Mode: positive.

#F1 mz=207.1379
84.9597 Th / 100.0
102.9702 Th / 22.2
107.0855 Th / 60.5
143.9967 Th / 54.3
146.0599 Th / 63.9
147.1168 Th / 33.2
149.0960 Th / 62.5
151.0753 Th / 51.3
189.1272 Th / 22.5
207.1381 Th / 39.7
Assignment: Composition C13H19O2+; not identified further. It comes off at 2.3 min.
Fragment ions: 107.0855 C8H11+; 147.1168 C11H15+ (loss of C2H4O2); 149.0960 C10H13O+ (loss of C3H6O); 151.0753 C9H11O2+ (loss of C4H8); 189.1272 C13H17O+ (loss of H2O); 207.1381 C13H19O2+ precursor

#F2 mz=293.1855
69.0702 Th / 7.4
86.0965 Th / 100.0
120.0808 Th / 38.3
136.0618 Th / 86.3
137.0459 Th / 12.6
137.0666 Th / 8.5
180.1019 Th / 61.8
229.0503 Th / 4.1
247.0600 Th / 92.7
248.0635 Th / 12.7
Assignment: Ion C16H25N2O3+, likely [M+H]+ of C16H24N2O3; structure open. It comes off at 2.3 min.

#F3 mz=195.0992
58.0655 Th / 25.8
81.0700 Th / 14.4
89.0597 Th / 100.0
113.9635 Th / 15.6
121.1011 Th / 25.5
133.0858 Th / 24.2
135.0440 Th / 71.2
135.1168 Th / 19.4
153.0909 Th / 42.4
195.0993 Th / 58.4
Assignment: Tentative composition C9H16NaO3+. This spectrum alone may not be enough to confirm it. It comes off at 2.4 min.
Fragment ions: 81.0700 C6H9+; 89.0597 C4H9O2+; 121.1011 C9H13+ (loss of H3NaO3); 133.0858 C6H13O3+ (loss of C3H3Na); 153.0909 C9H13O2+ (loss of H3NaO); 195.0993 C9H16NaO3+ precursor

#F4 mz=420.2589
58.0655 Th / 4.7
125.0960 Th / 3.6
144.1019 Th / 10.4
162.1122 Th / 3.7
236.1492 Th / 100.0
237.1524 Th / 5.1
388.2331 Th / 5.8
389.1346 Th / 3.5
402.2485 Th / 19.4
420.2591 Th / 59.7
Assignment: Tentative composition C20H38NO8+. It comes off at 2.4 min.
Fragment ions: 58.0655 C3H8N+; 144.1019 C7H14NO2+; 236.1492 C10H22NO5+; 388.2331 C19H34NO7+ (loss of CH4O); 402.2485 C20H36NO7+ (loss of H2O); 420.2591 C20H38NO8+ precursor

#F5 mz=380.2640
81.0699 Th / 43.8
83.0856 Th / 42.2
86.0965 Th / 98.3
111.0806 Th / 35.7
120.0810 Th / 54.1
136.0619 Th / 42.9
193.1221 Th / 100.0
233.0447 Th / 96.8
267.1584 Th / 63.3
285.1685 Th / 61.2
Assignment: Composition C18H38NO7+; not identified further. This scan alone may not settle the call. It comes off at 2.4 min.
Fragment ions: 81.0699 C6H9+; 83.0856 C6H11+; 111.0806 C7H11O+; 193.1221 C12H17O2+; 267.1584 C15H23O4+; 285.1685 C15H25O5+ (loss of C3H13NO2)

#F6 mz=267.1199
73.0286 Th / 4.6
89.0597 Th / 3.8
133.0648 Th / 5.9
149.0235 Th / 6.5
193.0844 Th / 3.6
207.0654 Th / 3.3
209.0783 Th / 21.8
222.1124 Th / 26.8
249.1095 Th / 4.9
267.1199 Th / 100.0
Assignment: Tentative composition C12H20NaO5+. It comes off at 2.4 min.
Fragment ions: 73.0286 C3H5O2+; 89.0597 C4H9O2+; 133.0648 C9H9O+; 193.0844 C9H14NaO3+ (loss of C3H6O2); 209.0783 C9H14NaO4+ (loss of C3H6O); 249.1095 C12H18NaO4+ (loss of H2O); 267.1199 C12H20NaO5+ precursor

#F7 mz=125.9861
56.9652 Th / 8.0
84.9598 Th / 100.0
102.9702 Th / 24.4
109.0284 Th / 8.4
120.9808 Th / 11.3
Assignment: Probably not a sample metabolite as such: calcium adduct ion, CaC3H4NO2+. It comes off at 2.4 min.

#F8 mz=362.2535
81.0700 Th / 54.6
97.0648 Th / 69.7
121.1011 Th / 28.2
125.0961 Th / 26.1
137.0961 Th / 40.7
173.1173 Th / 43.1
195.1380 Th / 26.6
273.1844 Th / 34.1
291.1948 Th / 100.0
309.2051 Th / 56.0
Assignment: [M+NH4]+ of C18H32O6; a weak lead is delta14-9-PhytoF, CCC(O)C=CC(O)C1CC(O)C(CCCCCCCC(=O)O)O1 or something close to it. It comes off at 2.5 min.
Fragment ions: 81.0700 C6H9+; 97.0648 C6H9O+; 121.1011 C9H13+; 125.0961 C8H13O+; 137.0961 C9H13O+; 173.1173 C9H17O3+; 195.1380 C12H19O2+; 273.1844 C18H25O2+ (loss of H11NO4); 291.1948 C18H27O3+ (loss of H9NO3); 309.2051 C18H29O4+ (loss of 2 H2O + NH3)
Ranked candidates for C18H32O6 [M+NH4]+: 0.13 delta14-10-PhytoF, CCC(O)C=CC1OC(C(O)CCCCCCCC(=O)O)CC1O; 0.09 delta14-9-PhytoF, CCC(O)C=CC(O)C1CC(O)C(CCCCCCCC(=O)O)O1; 0.04 delta10-13-PhytoF, CCC1OC(C(O)C=CC(O)CCCCCCCC(=O)O)CC1O; 0.04 FA 18:2+4O, CCC(O)C1CC(O)C(C=CC(O)CCCCCCCC(=O)O)O1; 0.70 something else

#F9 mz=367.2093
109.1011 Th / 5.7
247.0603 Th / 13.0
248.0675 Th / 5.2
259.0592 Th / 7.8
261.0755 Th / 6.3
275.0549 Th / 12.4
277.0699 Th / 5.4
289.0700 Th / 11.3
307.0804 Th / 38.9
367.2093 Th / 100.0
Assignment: Tentative composition C18H32NaO6+. This scan alone may not settle the call. It comes off at 2.5 min.

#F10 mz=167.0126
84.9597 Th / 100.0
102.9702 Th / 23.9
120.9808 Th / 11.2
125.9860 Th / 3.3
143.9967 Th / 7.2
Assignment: Likely inorganic or metal-containing ion. It comes off at 2.5 min.

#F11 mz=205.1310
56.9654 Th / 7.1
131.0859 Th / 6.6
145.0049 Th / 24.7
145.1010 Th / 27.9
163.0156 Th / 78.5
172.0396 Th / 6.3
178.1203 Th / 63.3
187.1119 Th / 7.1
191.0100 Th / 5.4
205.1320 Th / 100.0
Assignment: Composition C10H18N2NaO+; not identified further. This scan alone may not settle the call. It comes off at 2.5 min.

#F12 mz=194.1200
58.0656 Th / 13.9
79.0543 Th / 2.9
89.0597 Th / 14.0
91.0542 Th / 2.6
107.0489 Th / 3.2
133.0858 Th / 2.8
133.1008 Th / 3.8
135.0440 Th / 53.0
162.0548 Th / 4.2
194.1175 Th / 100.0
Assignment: Ion C11H16NO2+, likely [M+H]+ of C11H15NO2; structure open. It comes off at 2.6 min.
Fragment ions: 58.0656 C3H8N+; 79.0543 C6H7+; 91.0542 C7H7+; 107.0489 C7H7O+ (loss of C4H9NO); 133.1008 C10H13+ (loss of CH3NO2); 135.0440 C8H7O2+ (loss of C3H9N); 194.1175 C11H16NO2+ precursor
Ranked candidates for C11H15NO2 [M+H]+: 0.20 Butyl 4-aminobenzoate, CCCCOC(=O)c1ccc(N)cc1; 0.04 pentyl pyridine-4-carboxylate, CCCCCOC(=O)c1ccncc1; 0.76 something else

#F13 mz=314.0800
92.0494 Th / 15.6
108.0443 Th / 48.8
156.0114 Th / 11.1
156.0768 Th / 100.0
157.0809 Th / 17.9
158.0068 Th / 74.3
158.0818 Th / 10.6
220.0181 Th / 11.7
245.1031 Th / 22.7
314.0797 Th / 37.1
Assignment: Fragments with one fitting formula: 158.0818 C7H12NO3+, 92.0494 C6H6N+. It comes off at 2.6 min.

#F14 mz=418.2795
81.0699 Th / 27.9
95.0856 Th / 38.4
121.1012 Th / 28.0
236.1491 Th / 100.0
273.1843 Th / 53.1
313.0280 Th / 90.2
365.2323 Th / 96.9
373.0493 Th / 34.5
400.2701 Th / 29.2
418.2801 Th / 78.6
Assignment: Tentative composition C21H40NO7+. It comes off at 2.6 min.
Fragment ions: 81.0699 C6H9+; 95.0856 C7H11+; 121.1012 C9H13+; 236.1491 C10H22NO5+; 273.1843 C18H25O2+; 365.2323 C21H33O5+ (loss of 2 H2O + NH3); 400.2701 C21H38NO6+ (loss of H2O); 418.2801 C21H40NO7+ precursor

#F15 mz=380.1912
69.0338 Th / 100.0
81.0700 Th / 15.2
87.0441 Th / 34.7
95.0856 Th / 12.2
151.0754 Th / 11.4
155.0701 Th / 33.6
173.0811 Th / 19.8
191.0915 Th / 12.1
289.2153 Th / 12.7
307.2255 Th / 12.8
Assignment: Ion C16H30NO9+, likely [M+NH4]+ of C16H26O9; structure open. This scan alone may not settle the call. It comes off at 2.7 min.
Fragment ions: 69.0338 C4H5O+; 81.0700 C6H9+; 87.0441 C4H7O2+; 95.0856 C7H11+; 151.0754 C9H11O2+; 155.0701 C8H11O3+; 173.0811 C8H13O4+; 191.0915 C8H15O5+
Ranked candidates for C16H26O9 [M+NH4]+: 0.45 CC(O)CC(=O)OC(C)CC(=O)OC(C)CC(=O)OC(C)CC(=O)O; 0.04 CCC(O)C(=O)OC(CC)C(=O)OC(CC)C(=O)OC(CC)C(=O)O; 0.51 something else

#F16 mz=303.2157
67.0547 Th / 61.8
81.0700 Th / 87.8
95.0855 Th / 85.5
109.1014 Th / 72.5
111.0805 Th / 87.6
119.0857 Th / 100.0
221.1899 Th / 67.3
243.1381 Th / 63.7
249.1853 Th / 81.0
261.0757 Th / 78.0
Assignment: Losses from the precursor: 3 H2O to 249.1853. Fragments with one fitting formula: 119.0857 C9H11+, 111.0805 C7H11O+, 109.1014 C8H13+, 95.0855 C7H11+, 81.0700 C6H9+, 67.0547 C5H7+. It comes off at 2.7 min.

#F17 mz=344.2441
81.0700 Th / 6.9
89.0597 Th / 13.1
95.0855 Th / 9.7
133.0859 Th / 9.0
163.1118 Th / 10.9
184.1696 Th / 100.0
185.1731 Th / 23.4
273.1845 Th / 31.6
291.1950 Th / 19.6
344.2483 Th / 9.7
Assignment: Tentative composition C18H34NO5+. This scan alone may not settle the call. It comes off at 2.7 min.
Fragment ions: 81.0700 C6H9+; 95.0855 C7H11+; 163.1118 C11H15O+; 184.1696 C11H22NO+; 273.1845 C18H25O2+ (loss of H9NO3); 291.1950 C18H27O3+ (loss of 2 H2O + NH3)

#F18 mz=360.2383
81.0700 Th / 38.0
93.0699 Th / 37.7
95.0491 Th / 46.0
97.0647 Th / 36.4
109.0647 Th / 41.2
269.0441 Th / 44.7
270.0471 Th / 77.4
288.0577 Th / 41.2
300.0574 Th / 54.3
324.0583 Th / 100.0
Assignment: Ion C18H34NO6+, likely [M+NH4]+ of C18H30O6; structure open. This scan alone may not settle the call. It comes off at 2.8 min.
Fragment ions: 81.0700 C6H9+; 93.0699 C7H9+; 95.0491 C6H7O+; 97.0647 C6H9O+; 109.0647 C7H9O+

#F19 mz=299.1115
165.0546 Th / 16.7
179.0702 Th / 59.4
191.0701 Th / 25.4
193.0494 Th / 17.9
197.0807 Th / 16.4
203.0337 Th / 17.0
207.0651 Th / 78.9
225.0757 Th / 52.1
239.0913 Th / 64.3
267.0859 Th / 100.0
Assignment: Ion C14H19O7+, likely [M+H]+ of C14H18O7; structure open. It comes off at 2.8 min.
Fragment ions: 165.0546 C9H9O3+; 179.0702 C10H11O3+; 191.0701 C11H11O3+; 193.0494 C10H9O4+; 197.0807 C10H13O4+; 203.0337 C11H7O4+ (loss of C3H12O3); 207.0651 C11H11O4+ (loss of C3H8O3); 225.0757 C11H13O5+ (loss of C3H6O2); 239.0913 C12H15O5+ (loss of C2H4O2); 267.0859 C13H15O6+ (loss of CH4O)
Ranked candidates for C14H18O7 [M+H]+: 0.14 COC(=O)c1c(OC)cc(=O)oc1CCCCOC(C)=O; 0.10 methyl 2,3,5-trimethoxy-6-(2-methoxy-2-oxoethyl)benzoate, COC(=O)Cc1c(OC)cc(OC)c(OC)c1C(=O)OC; 0.06 COC(=O)C1=CC2CC(C(=O)OC)C1C(=O)C2(OC)OC; 0.70 something else

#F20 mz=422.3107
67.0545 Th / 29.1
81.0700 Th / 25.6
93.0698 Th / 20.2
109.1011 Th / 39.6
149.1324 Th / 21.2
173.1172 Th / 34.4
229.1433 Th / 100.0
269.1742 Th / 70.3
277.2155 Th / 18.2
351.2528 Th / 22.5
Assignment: Likely the lipid MG 18:1;O3 (C21H40O7, [M+NH4]+). It comes off at 2.9 min.
Fragment ions: 67.0545 C5H7+; 81.0700 C6H9+; 93.0698 C7H9+; 109.1011 C8H13+; 149.1324 C11H17+; 173.1172 C9H17O3+; 229.1433 C12H21O4+; 277.2155 C18H29O2+; 351.2528 C21H35O4+ (loss of H9NO3)

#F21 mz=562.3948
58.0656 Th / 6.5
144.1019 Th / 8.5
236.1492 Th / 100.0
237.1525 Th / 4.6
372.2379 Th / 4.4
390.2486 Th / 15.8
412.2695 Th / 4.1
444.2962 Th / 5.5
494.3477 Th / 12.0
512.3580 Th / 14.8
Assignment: Tentative composition C29H56NO9+. It comes off at 2.9 min.
Fragment ions: 58.0656 C3H8N+; 144.1019 C7H14NO2+; 236.1492 C10H22NO5+; 372.2379 C19H34NO6+; 390.2486 C19H36NO7+; 444.2962 C23H42NO7+; 494.3477 C28H48NO6+ (loss of CH8O3); 512.3580 C28H50NO7+ (loss of CH6O2)

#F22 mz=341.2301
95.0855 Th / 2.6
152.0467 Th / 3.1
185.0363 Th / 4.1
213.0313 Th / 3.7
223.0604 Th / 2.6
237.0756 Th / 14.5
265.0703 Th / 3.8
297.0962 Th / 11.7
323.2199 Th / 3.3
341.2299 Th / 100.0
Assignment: Losses from the precursor: H2O to 323.2199. Fragments with one fitting formula: 95.0855 C7H11+. It comes off at 3.0 min.

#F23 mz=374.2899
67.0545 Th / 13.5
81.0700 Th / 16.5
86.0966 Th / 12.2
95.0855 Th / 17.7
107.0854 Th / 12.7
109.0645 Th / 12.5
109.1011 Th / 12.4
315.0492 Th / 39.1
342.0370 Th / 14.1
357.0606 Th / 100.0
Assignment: Composition C20H40NO5+; not identified further. This scan alone may not settle the call. Much of the strong signal is not assigned to this ion. It comes off at 3.0 min.

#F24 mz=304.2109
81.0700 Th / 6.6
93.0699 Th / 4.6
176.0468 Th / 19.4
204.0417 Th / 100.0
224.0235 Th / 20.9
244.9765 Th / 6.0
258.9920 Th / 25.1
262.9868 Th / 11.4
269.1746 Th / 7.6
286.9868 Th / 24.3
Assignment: Composition C15H30NO5+; not identified further. This scan alone may not settle the call. Much of the strong signal is not assigned to this ion. It comes off at 3.0 min.

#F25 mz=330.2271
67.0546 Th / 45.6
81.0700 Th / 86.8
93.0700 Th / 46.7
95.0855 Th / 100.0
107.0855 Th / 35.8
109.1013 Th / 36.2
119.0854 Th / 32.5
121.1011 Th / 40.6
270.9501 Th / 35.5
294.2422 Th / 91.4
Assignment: Fragments with one fitting formula: 121.1011 C9H13+, 119.0854 C9H11+, 109.1013 C8H13+, 107.0855 C8H11+, 95.0855 C7H11+, 93.0700 C7H9+, 81.0700 C6H9+, 67.0546 C5H7+. It comes off at 3.0 min.

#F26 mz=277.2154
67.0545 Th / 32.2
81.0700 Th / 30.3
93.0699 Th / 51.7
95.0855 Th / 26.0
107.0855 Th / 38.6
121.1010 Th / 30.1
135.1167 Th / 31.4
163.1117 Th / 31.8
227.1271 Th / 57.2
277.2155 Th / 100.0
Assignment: Composition C18H29O2+; not identified further. May be an in-source fragment. It comes off at 3.1 min.
Fragment ions: 67.0545 C5H7+; 81.0700 C6H9+; 93.0699 C7H9+; 95.0855 C7H11+; 107.0855 C8H11+; 121.1010 C9H13+; 135.1167 C10H15+; 163.1117 C11H15O+; 277.2155 C18H29O2+ precursor

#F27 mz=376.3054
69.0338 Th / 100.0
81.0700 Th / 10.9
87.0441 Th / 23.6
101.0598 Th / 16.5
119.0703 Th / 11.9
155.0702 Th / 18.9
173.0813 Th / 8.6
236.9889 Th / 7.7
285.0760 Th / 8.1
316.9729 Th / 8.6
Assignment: Ion C20H42NO5+, likely [M+NH4]+ of C20H38O5; structure open. It comes off at 3.1 min.
Fragment ions: 69.0338 C4H5O+; 81.0700 C6H9+; 87.0441 C4H7O2+; 101.0598 C5H9O2+; 119.0703 C5H11O3+; 155.0702 C8H11O3+; 173.0813 C8H13O4+

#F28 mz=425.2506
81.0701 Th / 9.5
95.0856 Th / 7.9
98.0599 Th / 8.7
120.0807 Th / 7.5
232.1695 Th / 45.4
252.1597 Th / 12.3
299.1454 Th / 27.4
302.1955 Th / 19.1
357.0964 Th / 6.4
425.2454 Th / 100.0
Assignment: Fragments with one fitting formula: 120.0807 C8H10N+, 95.0856 C7H11+, 81.0701 C6H9+. It comes off at 3.1 min.

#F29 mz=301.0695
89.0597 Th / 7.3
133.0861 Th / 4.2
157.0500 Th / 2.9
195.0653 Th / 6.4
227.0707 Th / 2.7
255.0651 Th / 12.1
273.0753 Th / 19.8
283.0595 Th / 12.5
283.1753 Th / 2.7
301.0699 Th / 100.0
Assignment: Losses from the precursor: H2O to 283.0595, CO to 273.0753, CH2O2 to 255.0651, C2H2O3 to 227.0707. Fragments with one fitting formula: 133.0861 C6H13O3+, 89.0597 C4H9O2+. It comes off at 3.1 min.

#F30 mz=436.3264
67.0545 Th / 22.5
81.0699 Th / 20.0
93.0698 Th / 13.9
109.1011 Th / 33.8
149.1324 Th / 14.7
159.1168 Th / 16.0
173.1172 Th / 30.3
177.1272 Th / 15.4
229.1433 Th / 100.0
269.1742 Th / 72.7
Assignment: Ion C22H46NO7+, likely [M+NH4]+ of C22H42O7; structure open. It comes off at 3.2 min.
Fragment ions: 67.0545 C5H7+; 81.0699 C6H9+; 93.0698 C7H9+; 109.1011 C8H13+; 149.1324 C11H17+; 159.1168 C12H15+; 173.1172 C9H17O3+; 177.1272 C12H17O+; 229.1433 C12H21O4+

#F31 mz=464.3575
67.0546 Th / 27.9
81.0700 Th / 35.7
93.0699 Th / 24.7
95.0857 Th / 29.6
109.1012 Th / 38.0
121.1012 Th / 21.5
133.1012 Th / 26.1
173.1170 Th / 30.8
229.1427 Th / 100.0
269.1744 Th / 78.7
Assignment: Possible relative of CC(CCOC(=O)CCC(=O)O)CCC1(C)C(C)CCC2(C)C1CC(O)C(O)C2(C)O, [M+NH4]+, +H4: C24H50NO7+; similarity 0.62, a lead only. Ranked ion formulas (unconfirmed): C24H50NO7+ (score 0.49, explains 84%). Fragments with one fitting formula: 133.1012 C10H13+, 121.1012 C9H13+, 109.1012 C8H13+, 95.0857 C7H11+, 93.0699 C7H9+, 81.0700 C6H9+, 67.0546 C5H7+. It comes off at 3.2 min.

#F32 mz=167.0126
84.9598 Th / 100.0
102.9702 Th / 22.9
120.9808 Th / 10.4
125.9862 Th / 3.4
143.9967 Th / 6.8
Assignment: Likely inorganic or metal-containing ion. It comes off at 3.2 min.

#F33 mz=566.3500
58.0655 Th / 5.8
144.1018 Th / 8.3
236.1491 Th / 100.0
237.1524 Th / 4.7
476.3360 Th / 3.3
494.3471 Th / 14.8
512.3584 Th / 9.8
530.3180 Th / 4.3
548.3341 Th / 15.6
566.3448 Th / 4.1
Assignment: Tentative composition C31H52NO6S+. It comes off at 3.2 min.
Fragment ions: 58.0655 C3H8N+; 144.1018 C7H14NO2+; 236.1491 C10H22NO5+; 494.3471 C28H48NO6+ (loss of C3H4S); 566.3448 C31H52NO6S+ precursor

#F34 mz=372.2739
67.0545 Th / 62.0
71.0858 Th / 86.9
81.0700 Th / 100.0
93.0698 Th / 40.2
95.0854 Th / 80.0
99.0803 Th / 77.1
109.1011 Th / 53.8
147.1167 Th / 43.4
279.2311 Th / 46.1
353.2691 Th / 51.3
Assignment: A weak lead: FA 18:2;O ester of glycolic acid, C20H34O5, [M+NH4]+. It comes off at 3.2 min.
Fragment ions: 67.0545 C5H7+; 71.0858 C5H11+; 81.0700 C6H9+; 93.0698 C7H9+; 95.0854 C7H11+; 99.0803 C6H11O+; 109.1011 C8H13+; 147.1167 C11H15+; 279.2311 C18H31O2+ (loss of C2H7NO3)

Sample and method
Source given for the study: environmental samples
Instrument: Q Exactive
Preparation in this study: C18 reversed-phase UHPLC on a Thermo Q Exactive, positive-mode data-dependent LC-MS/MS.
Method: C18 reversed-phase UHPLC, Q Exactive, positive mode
Title: EMP 500 Metabolomics
